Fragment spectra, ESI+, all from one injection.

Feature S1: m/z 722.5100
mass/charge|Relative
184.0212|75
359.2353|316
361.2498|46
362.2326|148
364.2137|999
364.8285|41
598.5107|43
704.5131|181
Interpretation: Tentative composition C41H73NO7P+. This scan alone may not settle the call. tR 2328 s.
Peak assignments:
- 364.2137 C21H33O3P+•
- 359.2353 C26H31O+

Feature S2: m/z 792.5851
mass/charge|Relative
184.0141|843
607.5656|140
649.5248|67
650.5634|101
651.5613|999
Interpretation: Tentative composition C46H83NO7P+. tR 2364 s.
Peak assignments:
- 607.5656 C42H73NO+•
- 184.0141 C7H7NO3P+

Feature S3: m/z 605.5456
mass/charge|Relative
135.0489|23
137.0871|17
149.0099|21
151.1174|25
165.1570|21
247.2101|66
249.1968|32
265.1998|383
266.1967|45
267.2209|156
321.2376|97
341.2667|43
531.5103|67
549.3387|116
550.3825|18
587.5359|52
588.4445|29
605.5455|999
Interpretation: Ion formula C39H73O4+; adduct and structure open. This scan alone may not settle the call. tR 2370 s.

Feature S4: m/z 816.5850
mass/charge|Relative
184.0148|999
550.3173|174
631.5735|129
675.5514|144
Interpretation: A weak lead: PC 40:6, C48H84NO8P, [M+H-H2O]+. tR 2390 s.
Peak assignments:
- 184.0148 C7H7NO3P+

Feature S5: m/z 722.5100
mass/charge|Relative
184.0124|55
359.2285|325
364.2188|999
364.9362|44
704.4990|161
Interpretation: Tentative composition C41H73NO7P+. This scan alone may not settle the call. tR 2393 s.

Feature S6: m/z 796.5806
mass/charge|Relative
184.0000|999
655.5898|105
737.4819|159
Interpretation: A weak lead: PE 40:4, C45H82NO8P, [M+H]+. tR 2404 s.
Peak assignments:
- 184.0000 C3H7NO6P+

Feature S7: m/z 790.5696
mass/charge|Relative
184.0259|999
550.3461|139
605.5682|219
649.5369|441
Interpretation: Tentative composition C46H81NO7P+. This scan alone may not settle the call. Some main peaks are unassigned, so the spectrum may be mixed. tR 2409 s.

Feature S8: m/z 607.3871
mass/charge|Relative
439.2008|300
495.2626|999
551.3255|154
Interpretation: Ion C38H56O4P+, likely [M+H]+ of C38H55O4P; structure open. tR 2411 s.
Peak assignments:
- 551.3255 C34H48O4P+ (loss of C4H8)
- 495.2626 C30H40O4P+
- 439.2008 C26H32O4P+
Candidates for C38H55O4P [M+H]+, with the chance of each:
- CC(C)(C)c1ccc(OP(=O)(Oc2ccc(C(C)(C)C)cc2C(C)(C)C)Oc2ccc(C(C)(C)C)cc2C(C)(C)C)cc1 (in silico) 16%
- (2-tert-butylphenyl) bis(2,4-ditert-butylphenyl) phosphate, CC(C)(C)c1ccc(OP(=O)(Oc2ccccc2C(C)(C)C)Oc2ccc(C(C)(C)C)cc2C(C)(C)C)c(C(C)(C)C)c1 4%
- not listed 80%

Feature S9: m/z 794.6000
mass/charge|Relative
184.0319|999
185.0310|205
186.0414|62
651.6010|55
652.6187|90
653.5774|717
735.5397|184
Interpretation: Ion formula C46H85NO7P+; adduct and structure open. This scan alone may not settle the call. tR 2432 s.

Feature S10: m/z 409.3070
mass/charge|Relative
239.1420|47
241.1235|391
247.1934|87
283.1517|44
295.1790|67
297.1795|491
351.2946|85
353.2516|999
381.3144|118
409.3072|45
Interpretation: Tentative composition C28H41O2+. This scan alone may not settle the call. Some main peaks are unassigned, so the spectrum may be mixed. tR 2452 s.

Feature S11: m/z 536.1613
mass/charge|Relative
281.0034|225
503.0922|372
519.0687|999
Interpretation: Likely siloxane background ion. This scan alone may not settle the call. tR 2459 s.

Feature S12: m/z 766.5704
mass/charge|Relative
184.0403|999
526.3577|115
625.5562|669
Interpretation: Tentative composition C44H81NO7P+. tR 2470 s.

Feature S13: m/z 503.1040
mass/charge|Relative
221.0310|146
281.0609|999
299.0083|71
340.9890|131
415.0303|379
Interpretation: Likely siloxane background ion. This scan alone may not settle the call. tR 2478 s.

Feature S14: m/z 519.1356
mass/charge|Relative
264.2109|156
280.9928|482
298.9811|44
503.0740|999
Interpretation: Likely siloxane background ion. This scan alone may not settle the call. tR 2480 s.

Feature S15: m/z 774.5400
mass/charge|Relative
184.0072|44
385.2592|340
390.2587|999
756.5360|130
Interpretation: Tentative composition C45H77NO7P+. tR 2491 s.

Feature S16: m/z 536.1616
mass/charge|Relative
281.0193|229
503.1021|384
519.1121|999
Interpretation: Likely siloxane background ion. This scan alone may not settle the call. tR 2519 s.

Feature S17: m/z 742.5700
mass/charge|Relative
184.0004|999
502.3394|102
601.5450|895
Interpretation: Ion C42H81NO7P+, likely [M+H]+ of C42H80NO7P; structure open. Class: Glycerophospholipids. tR 2519 s.
Peak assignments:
- 184.0004 C3H7NO6P+

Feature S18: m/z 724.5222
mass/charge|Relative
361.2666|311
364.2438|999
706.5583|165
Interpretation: Tentative composition C41H75NO7P+. This scan alone may not settle the call. tR 2524 s.

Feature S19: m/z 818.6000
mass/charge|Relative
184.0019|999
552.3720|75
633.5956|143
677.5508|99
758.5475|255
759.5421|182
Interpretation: Likely the lipid PC O-40:7 (C48H84NO7P, [M+H]+). This scan alone may not settle the call. tR 2548 s.
Peak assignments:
- 633.5956 C45H77O+

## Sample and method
Species: Homo sapiens
Instrument: LTQ Orbitrap Velos
Preparation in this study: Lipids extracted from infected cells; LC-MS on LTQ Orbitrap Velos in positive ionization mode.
Treatment: icSARS-CoV infection
Material: cells
Dose: MOI 5
Method: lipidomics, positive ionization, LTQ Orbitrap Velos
Strain: 2B4
Time: 0 h post-infection
Study: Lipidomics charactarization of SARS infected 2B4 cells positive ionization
